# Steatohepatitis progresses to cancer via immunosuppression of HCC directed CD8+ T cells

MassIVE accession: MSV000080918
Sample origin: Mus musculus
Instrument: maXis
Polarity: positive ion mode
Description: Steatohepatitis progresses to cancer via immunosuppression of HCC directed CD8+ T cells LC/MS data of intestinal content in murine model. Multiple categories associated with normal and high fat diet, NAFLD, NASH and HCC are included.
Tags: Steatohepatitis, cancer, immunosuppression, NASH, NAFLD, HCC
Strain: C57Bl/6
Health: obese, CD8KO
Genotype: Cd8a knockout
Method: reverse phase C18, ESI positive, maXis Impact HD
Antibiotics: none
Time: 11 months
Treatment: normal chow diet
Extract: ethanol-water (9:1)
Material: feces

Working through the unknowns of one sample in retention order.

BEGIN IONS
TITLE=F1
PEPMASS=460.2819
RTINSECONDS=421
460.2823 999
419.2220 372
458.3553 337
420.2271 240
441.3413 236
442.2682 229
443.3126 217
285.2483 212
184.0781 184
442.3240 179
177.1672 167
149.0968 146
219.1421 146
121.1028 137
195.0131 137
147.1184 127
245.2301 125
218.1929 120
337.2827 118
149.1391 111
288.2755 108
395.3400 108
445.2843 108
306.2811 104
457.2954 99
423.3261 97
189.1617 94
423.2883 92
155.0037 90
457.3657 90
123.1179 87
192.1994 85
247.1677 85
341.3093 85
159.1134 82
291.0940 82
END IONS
Mass differences fit H2O to 442.2682. Fragments with one fitting formula: 149.1391 C5H17N4O+, 121.1028 C9H13+.

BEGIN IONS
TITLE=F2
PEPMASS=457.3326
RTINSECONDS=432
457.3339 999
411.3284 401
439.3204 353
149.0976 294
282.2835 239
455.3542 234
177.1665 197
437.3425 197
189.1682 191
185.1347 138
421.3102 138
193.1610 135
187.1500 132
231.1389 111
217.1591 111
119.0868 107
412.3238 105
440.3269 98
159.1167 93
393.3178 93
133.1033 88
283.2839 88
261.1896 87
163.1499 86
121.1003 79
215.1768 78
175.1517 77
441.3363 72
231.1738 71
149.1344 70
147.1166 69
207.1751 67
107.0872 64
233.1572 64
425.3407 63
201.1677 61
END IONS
Likely formula C29H44O4 ([M+H]+, ion C29H45O4+).
Fragment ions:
- 457.3339 C29H45O4+ precursor
- 439.3204 C29H43O3+ (loss of H2O)
- 421.3102 C29H41O2+ (loss of 2 H2O)
- 411.3284 C28H43O2+ (loss of CH2O2)
- 393.3178 C28H41O+ (loss of CH2O2 + H2O)
- 233.1572 C15H21O2+
- 231.1738 C16H23O+
- 231.1389 C15H19O2+
- 217.1591 C15H21O+
- 207.1751 C14H23O+
- 193.1610 C13H21O+
- 187.1500 C14H19+
- 185.1347 C14H17+
- 177.1665 C13H21+
- 163.1499 C12H19+
- 159.1167 C12H15+
- 149.1344 C11H17+
- 149.0976 C10H13O+
- 147.1166 C11H15+
- 133.1033 C10H13+
- 121.1003 C9H13+
- 119.0868 C9H11+
- 107.0872 C8H11+

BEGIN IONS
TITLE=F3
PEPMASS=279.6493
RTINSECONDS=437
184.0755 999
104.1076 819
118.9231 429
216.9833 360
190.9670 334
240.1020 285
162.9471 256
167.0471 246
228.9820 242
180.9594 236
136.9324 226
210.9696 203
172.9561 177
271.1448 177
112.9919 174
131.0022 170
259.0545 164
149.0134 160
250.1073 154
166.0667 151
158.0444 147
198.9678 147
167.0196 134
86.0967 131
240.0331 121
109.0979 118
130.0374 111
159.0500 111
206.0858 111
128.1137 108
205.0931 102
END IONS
No annotation.

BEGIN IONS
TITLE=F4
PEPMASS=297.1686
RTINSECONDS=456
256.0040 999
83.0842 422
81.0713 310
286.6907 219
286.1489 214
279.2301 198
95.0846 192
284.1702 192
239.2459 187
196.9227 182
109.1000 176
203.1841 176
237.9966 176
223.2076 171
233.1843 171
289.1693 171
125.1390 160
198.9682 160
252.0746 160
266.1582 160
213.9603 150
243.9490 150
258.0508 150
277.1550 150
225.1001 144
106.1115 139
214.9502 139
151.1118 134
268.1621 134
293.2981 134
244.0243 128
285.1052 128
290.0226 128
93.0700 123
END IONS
Mass differences fit C6H10O4 to 151.1118. Fragments with one fitting formula: 83.0842 C6H11+, 81.0713 C6H9+.

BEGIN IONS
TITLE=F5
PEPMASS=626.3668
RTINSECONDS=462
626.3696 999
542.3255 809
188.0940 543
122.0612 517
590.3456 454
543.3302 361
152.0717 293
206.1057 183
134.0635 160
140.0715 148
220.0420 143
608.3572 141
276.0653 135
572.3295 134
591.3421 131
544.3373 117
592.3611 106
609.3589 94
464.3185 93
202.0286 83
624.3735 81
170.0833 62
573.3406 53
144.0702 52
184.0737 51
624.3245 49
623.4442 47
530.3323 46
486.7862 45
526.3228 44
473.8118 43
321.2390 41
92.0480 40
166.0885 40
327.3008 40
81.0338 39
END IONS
Mass differences fit H2O to 608.3572, 2 H2O to 590.3456, C6H10O5 to 464.3185.

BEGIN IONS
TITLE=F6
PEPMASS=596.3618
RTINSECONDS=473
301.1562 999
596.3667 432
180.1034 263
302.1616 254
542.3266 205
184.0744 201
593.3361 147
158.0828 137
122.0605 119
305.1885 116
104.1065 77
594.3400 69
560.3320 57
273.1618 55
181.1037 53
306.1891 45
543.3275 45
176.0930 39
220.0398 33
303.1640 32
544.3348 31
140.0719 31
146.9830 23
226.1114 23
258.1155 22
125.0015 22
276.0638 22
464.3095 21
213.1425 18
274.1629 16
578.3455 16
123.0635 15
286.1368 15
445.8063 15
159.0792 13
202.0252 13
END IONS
Mass differences fit 3 H2O to 542.3266. Fragments with one fitting formula: 104.1065 C5H14NO+. Ranked ion formulas (unconfirmed): C35H50NO7+, score 0.19.

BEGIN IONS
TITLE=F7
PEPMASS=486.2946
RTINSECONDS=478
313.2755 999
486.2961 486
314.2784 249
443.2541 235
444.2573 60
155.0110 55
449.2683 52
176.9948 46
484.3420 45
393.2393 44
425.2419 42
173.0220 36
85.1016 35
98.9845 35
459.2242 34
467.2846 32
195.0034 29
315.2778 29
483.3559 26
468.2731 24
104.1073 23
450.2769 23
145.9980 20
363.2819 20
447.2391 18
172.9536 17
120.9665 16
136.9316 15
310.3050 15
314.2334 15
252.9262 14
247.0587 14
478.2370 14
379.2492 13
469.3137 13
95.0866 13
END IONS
Tentatively the lipid LPE O-18:2 (C23H46NO6P, [M+Na]+). A better scan would help confirm this.
Fragment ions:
- 486.2961 C23H46NNaO6P+ precursor
- 443.2541 C21H41NaO6P+ (loss of C2H5N)
- 425.2419 C21H39NaO5P+ (loss of C2H7NO)
- 313.2755 C19H37O3+ (loss of C4H9NNaO3P)

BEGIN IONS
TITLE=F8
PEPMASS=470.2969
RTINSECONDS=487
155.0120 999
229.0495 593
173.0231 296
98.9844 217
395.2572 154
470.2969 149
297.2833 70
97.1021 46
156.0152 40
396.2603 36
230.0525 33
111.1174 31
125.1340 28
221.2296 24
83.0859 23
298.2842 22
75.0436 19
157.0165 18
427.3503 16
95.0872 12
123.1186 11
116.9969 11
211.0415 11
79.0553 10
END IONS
Likely the lipid LPG O-16:1 (C22H45O8P, [M+H]+). What was isolated is the M+1 isotope of that ion.

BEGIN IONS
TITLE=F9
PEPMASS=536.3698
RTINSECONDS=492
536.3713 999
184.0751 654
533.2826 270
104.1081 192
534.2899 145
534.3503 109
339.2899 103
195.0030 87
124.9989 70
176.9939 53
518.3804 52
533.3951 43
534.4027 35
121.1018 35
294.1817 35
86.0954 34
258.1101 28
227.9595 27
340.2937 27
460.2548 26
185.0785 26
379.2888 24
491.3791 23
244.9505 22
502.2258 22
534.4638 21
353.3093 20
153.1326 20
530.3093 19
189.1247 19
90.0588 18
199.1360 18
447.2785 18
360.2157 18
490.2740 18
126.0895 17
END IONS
Likely the lipid LPC 19:1 (C27H54NO7P, [M+H]+).
Fragment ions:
- 536.3713 C27H55NO7P+ precursor
- 339.2899 C21H39O3+ (loss of C6H16NO4P)
- 294.1817 C13H29NO4P+
- 258.1101 C8H21NO6P+
- 176.9939 C5H6O5P+
- 124.9989 C2H6O4P+
- 121.1018 C9H13+
- 104.1081 C5H14NO+
- 86.0954 C5H12N+

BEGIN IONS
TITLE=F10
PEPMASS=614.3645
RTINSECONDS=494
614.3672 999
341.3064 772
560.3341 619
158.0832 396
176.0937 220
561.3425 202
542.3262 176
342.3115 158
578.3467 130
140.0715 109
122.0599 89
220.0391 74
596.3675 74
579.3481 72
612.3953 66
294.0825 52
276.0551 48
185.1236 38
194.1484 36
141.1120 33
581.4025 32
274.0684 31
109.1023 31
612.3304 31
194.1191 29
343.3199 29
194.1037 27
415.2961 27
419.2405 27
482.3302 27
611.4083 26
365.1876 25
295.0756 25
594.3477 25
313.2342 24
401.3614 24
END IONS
Mass differences fit 2 H2O to 578.3467, 3 H2O to 560.3341.

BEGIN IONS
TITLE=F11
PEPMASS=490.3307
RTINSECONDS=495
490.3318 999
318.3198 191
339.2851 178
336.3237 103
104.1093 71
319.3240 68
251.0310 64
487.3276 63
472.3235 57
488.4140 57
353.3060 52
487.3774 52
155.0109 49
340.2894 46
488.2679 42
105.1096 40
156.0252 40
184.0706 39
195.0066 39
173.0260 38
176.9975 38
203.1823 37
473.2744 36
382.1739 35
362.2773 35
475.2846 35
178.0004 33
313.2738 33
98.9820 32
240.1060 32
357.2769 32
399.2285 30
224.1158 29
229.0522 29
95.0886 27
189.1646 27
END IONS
Tentatively the lipid LPE O-20:3 (C25H48NO6P, [M+H]+). A better scan would help confirm this.
Fragment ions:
- 490.3318 C25H49NO6P+ precursor
- 472.3235 C25H47NO5P+ (loss of H2O)
- 353.3060 C22H41O3+ (loss of C3H8NO3P)
- 318.3198 C22H40N+ (loss of C3H9O6P)
- 313.2738 C19H37O3+ (loss of C6H12NO3P)
- 203.1823 C15H23+
- 189.1646 C14H21+
- 176.9975 C5H6O5P+
- 155.0109 C3H8O5P+
- 104.1093 C5H14NO+

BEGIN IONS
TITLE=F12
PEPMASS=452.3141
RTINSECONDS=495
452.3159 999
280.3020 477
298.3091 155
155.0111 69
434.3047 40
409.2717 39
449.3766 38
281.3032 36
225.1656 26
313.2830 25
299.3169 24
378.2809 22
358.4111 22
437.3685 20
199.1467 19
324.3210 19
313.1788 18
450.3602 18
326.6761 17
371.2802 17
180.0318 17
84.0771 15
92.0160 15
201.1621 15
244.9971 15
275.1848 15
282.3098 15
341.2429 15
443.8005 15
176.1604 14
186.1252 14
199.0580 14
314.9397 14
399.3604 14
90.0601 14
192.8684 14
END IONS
Tentatively the lipid LPE O-17:1 (C22H46NO6P, [M+H]+).
Fragment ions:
- 452.3159 C22H47NO6P+ precursor
- 434.3047 C22H45NO5P+ (loss of H2O)
- 409.2717 C20H42O6P+ (loss of C2H5N)
- 378.2809 C19H41NO4P+ (loss of C3H6O2)
- 298.3091 C19H40NO+ (loss of C3H7O5P)
- 280.3020 C19H38N+ (loss of C3H9O6P)
- 225.1656 C17H21+
- 155.0111 C3H8O5P+

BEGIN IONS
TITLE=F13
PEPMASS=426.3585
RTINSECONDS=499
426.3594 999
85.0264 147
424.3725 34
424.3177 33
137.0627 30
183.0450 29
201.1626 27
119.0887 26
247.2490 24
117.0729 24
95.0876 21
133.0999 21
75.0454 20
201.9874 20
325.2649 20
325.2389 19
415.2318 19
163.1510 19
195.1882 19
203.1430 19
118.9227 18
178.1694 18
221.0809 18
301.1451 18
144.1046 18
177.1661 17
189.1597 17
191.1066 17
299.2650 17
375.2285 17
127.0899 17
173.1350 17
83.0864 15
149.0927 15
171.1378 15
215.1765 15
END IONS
The ion is C25H48NO4+. A better scan would help confirm this.

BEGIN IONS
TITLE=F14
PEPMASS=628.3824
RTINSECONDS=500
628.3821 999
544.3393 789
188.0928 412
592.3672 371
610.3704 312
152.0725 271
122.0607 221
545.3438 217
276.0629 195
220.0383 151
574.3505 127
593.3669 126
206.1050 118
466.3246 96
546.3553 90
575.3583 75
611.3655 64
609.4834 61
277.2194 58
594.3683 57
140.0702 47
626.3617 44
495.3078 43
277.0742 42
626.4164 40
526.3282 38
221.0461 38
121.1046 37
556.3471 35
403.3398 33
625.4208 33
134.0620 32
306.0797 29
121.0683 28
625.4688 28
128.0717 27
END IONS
Mass differences fit H2O to 610.3704, 3 H2O to 574.3505, C6H10O5 to 466.3246. Ranked ion formulas (unconfirmed): C31H54N3O10+, score 0.37; C34H55NNaO8+, score 0.33; C36H54NO8+, score 0.27.

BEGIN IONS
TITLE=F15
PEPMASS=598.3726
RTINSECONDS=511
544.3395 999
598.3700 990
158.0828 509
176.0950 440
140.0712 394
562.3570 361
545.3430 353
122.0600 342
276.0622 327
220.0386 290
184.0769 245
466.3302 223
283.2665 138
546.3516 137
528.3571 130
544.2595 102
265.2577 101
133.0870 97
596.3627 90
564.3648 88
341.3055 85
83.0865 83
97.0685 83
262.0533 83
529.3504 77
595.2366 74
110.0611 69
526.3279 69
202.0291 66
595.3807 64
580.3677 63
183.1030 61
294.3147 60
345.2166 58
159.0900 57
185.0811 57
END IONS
Mass differences fit 3 H2O to 544.3395, C5H8O4 to 466.3302. Fragments with one fitting formula: 83.0865 C6H11+.

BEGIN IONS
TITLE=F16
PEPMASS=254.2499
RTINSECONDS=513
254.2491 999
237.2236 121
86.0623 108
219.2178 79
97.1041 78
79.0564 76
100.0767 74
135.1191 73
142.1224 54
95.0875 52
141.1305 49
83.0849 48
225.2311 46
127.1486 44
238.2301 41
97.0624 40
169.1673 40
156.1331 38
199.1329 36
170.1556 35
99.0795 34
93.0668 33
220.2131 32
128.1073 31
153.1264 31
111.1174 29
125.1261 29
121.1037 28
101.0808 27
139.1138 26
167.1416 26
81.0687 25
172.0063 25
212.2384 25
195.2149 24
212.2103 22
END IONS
Likely the lipid FA 16:1 amide (C16H31NO, [M+H]+).
Fragment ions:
- 254.2491 C16H32NO+ precursor
- 237.2236 C16H29O+ (loss of NH3)
- 212.2384 C14H30N+ (loss of C2H2O)
- 170.1556 C10H20NO+ (loss of C6H12)
- 153.1264 C10H17O+ (loss of C6H15N)
- 142.1224 C8H16NO+ (loss of C8H16)
- 139.1138 C9H15O+ (loss of C7H17N)
- 135.1191 C10H15+ (loss of C6H17NO)
- 128.1073 C7H14NO+ (loss of C9H18)
- 127.1486 C9H19+ (loss of C7H13NO)
- 121.1037 C9H13+ (loss of C7H19NO)
- 111.1174 C8H15+ (loss of C8H17NO)
- 100.0767 C5H10NO+ (loss of C11H22)
- 99.0795 C6H11O+ (loss of C10H21N)
- 95.0875 C7H11+ (loss of C9H21NO)
- 86.0623 C4H8NO+ (loss of C12H24)
- 83.0849 C6H11+ (loss of C10H21NO)
- 81.0687 C6H9+ (loss of C10H23NO)
- 79.0564 C6H7+ (loss of C10H25NO)
